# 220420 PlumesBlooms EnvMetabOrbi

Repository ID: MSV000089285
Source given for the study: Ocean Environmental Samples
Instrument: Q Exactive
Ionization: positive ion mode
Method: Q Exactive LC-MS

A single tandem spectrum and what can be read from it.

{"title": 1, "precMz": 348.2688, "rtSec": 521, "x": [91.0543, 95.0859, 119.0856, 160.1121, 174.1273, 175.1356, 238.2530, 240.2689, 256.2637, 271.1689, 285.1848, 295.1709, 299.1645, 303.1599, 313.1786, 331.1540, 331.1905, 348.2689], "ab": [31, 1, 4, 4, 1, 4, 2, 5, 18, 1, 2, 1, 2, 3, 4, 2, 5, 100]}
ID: Low-mass fragments fit 160.1121 C11H14N+, 119.0856 C9H11+, 91.0543 C7H7+. Formula: undetermined. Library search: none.
